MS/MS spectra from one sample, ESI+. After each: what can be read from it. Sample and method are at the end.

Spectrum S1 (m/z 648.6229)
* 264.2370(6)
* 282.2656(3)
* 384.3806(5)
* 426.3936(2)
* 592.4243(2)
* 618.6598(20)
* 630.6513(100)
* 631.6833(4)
Reads as inorganic or metal-containing ion. (p = 0.80). Retention 57.1 min.

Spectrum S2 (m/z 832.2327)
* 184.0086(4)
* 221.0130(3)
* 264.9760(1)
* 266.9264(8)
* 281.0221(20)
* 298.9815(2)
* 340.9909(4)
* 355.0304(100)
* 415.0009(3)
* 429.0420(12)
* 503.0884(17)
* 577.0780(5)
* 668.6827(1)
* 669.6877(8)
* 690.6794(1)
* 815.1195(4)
Reads as siloxane background ion. This scan alone may not settle the call. (p = 0.93). Retention 58.0 min.

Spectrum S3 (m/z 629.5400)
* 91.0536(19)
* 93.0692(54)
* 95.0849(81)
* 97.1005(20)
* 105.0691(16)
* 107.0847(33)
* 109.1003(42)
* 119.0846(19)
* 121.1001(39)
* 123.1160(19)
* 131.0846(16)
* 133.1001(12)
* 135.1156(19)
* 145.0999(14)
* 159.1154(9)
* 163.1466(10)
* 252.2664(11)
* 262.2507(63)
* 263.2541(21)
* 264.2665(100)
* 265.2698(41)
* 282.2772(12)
Ranked ion formulas (unconfirmed): C36H73N2O6+ (90% of fragment height). Assuming C36H73N2O6+: peaks explained: 282.2772 C18H36NO+, 264.2665 C18H34N+, 262.2507 C18H32N+, 252.2664 C17H34N+, 163.1466 C12H19+, 159.1154 C12H15+, 145.0999 C11H13+, 135.1156 C10H15+, 133.1001 C10H13+, 131.0846 C10H11+, 123.1160 C9H15+, 121.1001 C9H13+, 119.0846 C9H11+, 109.1003 C8H13+, 107.0847 C8H11+, 105.0691 C8H9+, 97.1005 C7H13+, 95.0849 C7H11+, 93.0692 C7H9+, 91.0536 C7H7+. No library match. Retention 55.2 min.

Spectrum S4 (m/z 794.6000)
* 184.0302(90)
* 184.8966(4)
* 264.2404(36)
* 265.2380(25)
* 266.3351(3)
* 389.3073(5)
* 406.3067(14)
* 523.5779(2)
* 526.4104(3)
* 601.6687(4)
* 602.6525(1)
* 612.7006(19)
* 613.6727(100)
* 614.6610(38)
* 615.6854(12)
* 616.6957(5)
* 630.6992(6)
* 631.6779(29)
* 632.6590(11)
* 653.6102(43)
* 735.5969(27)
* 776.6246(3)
Tentative composition C46H85NO7P+. Retention 54.4 min.

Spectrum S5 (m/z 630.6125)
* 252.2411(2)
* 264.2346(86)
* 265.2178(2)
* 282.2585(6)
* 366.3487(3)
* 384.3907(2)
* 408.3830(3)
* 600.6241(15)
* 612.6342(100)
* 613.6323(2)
Ion formula C42H80NO2+; adduct and structure open. This scan alone may not settle the call. Retention 57.4 min.

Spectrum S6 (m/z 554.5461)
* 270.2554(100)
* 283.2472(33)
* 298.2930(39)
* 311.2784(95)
Tentative composition C35H72NO3+. Retention 56.8 min.

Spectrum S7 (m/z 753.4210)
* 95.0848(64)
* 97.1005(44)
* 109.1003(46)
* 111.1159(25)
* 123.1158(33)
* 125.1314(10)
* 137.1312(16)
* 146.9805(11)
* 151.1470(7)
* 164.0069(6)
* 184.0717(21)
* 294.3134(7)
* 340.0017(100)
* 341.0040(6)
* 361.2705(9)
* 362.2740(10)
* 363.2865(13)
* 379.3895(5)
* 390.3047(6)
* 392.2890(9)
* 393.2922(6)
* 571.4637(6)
Fragments with one fitting formula: 151.1470 C11H19+, 137.1312 C10H17+, 125.1314 C9H17+, 123.1158 C9H15+, 111.1159 C8H15+, 109.1003 C8H13+, 97.1005 C7H13+, 95.0848 C7H11+. No confident formula. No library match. Retention 57.5 min.

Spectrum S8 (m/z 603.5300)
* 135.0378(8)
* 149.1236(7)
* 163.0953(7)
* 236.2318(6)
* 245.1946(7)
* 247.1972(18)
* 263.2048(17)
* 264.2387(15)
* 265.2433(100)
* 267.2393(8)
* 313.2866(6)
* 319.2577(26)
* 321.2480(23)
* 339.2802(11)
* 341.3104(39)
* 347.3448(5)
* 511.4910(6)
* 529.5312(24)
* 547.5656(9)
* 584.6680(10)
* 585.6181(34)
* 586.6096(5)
Tentative composition C39H71O4+. Retention 54.6 min.

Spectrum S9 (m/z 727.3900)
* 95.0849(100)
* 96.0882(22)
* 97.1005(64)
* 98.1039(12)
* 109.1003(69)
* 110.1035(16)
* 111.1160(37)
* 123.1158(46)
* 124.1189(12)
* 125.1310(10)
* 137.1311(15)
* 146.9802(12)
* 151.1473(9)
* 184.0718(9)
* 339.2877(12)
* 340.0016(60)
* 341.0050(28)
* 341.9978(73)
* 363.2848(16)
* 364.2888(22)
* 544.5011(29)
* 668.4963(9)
Fragments with one fitting formula: 151.1473 C11H19+, 137.1311 C10H17+, 125.1310 C9H17+, 123.1158 C9H15+, 111.1160 C8H15+, 109.1003 C8H13+, 97.1005 C7H13+, 95.0849 C7H11+. No confident formula. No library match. Retention 54.3 min.

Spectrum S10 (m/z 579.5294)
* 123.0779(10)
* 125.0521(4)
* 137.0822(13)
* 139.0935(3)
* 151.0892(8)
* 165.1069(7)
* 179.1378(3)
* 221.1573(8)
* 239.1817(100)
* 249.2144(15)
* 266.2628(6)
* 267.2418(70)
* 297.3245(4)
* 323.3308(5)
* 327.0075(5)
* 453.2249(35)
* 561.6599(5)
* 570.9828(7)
Ion formula C37H71O4+; adduct and structure open. This scan alone may not settle the call. Retention 57.3 min.

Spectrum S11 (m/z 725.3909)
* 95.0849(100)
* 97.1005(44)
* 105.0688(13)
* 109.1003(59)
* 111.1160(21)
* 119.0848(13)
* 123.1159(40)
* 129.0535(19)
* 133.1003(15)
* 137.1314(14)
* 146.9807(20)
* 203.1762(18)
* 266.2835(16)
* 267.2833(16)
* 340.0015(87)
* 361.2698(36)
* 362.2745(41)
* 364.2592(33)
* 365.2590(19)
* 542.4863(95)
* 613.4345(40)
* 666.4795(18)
Fragments with one fitting formula: 137.1314 C10H17+, 133.1003 C10H13+, 129.0535 C6H9O3+, 123.1159 C9H15+, 119.0848 C9H11+, 111.1160 C8H15+, 109.1003 C8H13+, 105.0688 C8H9+, 97.1005 C7H13+, 95.0849 C7H11+. No confident formula. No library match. Retention 56.5 min.

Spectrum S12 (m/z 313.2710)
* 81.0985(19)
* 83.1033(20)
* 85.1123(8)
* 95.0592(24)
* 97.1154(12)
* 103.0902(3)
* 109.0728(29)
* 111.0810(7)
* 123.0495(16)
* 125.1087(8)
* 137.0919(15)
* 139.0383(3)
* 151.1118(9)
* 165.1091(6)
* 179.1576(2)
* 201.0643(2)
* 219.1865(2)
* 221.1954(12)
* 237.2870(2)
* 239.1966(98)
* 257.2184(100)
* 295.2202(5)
Ion formula C19H37O3+; adduct and structure open. This scan alone may not settle the call. Some main peaks are unassigned, so the spectrum may be mixed. Retention 56.9 min.

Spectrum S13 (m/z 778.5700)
* 95.0848(2)
* 119.0850(1)
* 120.9653(6)
* 121.1001(2)
* 123.1171(1)
* 133.0998(1)
* 146.9805(6)
* 164.0069(8)
* 184.0718(100) [C5H15NO4P+]
* 185.0754(27)
* 186.0762(23)
* 187.0803(4)
* 264.2661(1)
* 294.3131(3)
* 387.2860(15) [C25H39O3+]
* 392.2878(3)
* 413.2387(1)
* 615.5627(3)
* 637.5430(4)
* 654.6089(15)
* 735.5260(6) [C43H76O7P+ loss of C2H5N]
* 746.9868(1)
Ion formula C45H81NO7P+; adduct and structure open. Likely class: Glycerophospholipids. This scan alone may not settle the call. (p = 0.94). Retention 54.6 min.

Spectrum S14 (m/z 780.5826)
* 184.0238(4)
* 294.2923(1)
* 322.3905(1)
* 361.2541(20)
* 364.1688(2)
* 387.2850(1)
* 388.3744(2)
* 389.3136(21) [C22H46O3P+]
* 390.2889(2)
* 392.2980(53)
* 393.3032(5)
* 394.3687(3)
* 420.3363(100)
* 597.5010(1)
* 639.6014(24) [C44H79O2+]
* 640.2084(1)
* 655.7633(2)
* 656.6899(1)
* 721.5351(8)
* 737.6332(1)
* 762.6315(20)
C45H83NO7P+; most likely C45H82NO7P as [M+H]+. No structure assigned. (p = 0.79). Retention 54.7 min.

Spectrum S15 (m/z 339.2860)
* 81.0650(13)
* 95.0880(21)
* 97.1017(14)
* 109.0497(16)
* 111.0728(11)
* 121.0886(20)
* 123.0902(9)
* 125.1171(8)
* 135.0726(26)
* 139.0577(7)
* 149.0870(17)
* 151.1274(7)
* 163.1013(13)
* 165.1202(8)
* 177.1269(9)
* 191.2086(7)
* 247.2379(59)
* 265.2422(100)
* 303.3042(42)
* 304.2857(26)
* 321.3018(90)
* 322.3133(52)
Fragments with one fitting formula: 123.0902 C7H11N2+, 109.0497 C4H5N4+. No confident formula. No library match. Retention 56.4 min.

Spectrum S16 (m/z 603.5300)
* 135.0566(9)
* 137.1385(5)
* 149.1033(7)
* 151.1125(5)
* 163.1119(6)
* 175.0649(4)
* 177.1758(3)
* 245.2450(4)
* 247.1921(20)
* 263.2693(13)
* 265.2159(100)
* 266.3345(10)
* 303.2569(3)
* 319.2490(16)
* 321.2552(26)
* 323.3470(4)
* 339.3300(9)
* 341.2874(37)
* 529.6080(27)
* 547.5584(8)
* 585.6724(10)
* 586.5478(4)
Tentative composition C39H71O4+. This scan alone may not settle the call. Retention 57.8 min.

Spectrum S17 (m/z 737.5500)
* 103.0376(2)
* 105.0479(2)
* 136.9973(2)
* 146.9805(11)
* 155.0089(8) [C3H8O5P+]
* 184.0718(100) [C5H15NO4P+]
* 185.0754(29)
* 186.0762(24)
* 187.0801(3)
* 211.0348(4)
* 295.3102(2)
* 328.0151(2)
* 378.3924(2)
* 510.0044(2)
* 548.0630(2)
* 591.5591(3)
* 613.5404(2)
Probably SM 37:5;O2, C42H77N2O6P, as [M+H]+. (p = 0.77). Retention 55.2 min.

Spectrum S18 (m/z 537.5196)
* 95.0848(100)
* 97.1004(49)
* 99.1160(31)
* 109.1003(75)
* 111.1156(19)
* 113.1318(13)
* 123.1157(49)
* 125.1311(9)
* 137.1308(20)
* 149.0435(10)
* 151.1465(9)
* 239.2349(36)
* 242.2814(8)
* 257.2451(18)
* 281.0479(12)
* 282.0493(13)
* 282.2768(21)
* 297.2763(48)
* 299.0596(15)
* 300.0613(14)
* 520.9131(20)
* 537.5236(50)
Ranked ion formulas (unconfirmed): C35H69O3+ (73% of fragment height). The first would be C35H68O3 as [M+H]+. Assuming C35H69O3+: main product ions: 297.2763 C19H37O2+, 257.2451 C16H33O2+, 239.2349 C16H31O+, 151.1465 C11H19+, 137.1308 C10H17+, 125.1311 C9H17+, 123.1157 C9H15+, 113.1318 C8H17+, 111.1156 C8H15+, 109.1003 C8H13+, 99.1160 C7H15+, 97.1004 C7H13+, 95.0848 C7H11+. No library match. Retention 57.0 min.

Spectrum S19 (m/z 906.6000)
* 124.9963(4)
* 171.9806(3)
* 178.9047(3)
* 182.1353(3)
* 184.0718(100) [C5H15NO4P+]
* 185.0749(21)
* 186.0763(18)
* 216.1030(4)
* 239.0076(3)
* 283.0153(9)
* 286.0230(3)
* 432.2537(4)
* 472.3310(3)
* 530.7988(4)
* 533.3342(4)
* 614.8850(3)
* 630.7251(3)
Tentative composition C47H89NO13P+. (p = 0.55). Retention 56.0 min.

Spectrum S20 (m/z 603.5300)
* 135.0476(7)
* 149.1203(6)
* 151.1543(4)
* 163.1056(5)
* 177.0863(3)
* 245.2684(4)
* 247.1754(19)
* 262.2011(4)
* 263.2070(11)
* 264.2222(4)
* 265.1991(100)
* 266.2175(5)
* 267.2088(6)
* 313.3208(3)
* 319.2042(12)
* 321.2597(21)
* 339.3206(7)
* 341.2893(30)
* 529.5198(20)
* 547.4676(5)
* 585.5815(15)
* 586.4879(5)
Ion formula C39H71O4+; adduct and structure open. This scan alone may not settle the call. Retention 55.9 min.

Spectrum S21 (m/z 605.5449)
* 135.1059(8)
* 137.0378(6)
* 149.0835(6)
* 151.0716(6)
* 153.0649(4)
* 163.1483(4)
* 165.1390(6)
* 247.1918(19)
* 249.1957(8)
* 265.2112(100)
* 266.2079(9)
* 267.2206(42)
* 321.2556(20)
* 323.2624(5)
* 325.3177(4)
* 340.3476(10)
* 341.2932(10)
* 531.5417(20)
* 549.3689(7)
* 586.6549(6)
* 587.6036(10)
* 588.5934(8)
Ion formula C39H73O4+; adduct and structure open. This scan alone may not settle the call. Retention 56.1 min.

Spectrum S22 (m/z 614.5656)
* 95.0849(12) [C7H11+]
* 97.1006(12) [C7H13+]
* 109.1002(8) [C8H13+]
* 111.1160(5) [C8H15+]
* 121.0999(4)
* 123.1158(5) [C9H15+]
* 135.1153(3)
* 149.1315(3)
* 151.1467(2)
* 264.2664(63) [C18H34N+]
* 265.2699(66)
* 266.2825(100) [C18H36N+]
* 287.2347(2)
* 307.3080(48)
* 308.2920(12) [C20H38NO+]
* 331.3328(6) [C24H43+]
* 349.3426(9)
* 357.0661(3)
* 366.3697(15) [C24H48NO+]
Tentatively the lipid Cer 37:0;O4 (C37H75NO5, [M+H]+). This scan alone may not settle the call. (p = 0.69). Retention 57.3 min.

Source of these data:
Organism: Homo sapiens
MS platform: LTQ Orbitrap Velos
Preparation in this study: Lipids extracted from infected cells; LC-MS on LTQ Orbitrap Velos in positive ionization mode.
Material: cells
Treatment: icSARS-CoV delta ORF6 mutant infection
Method: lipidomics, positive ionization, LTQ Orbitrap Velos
Strain: 2B4
Dose: MOI 5
Time: 72 h post-infection
Project: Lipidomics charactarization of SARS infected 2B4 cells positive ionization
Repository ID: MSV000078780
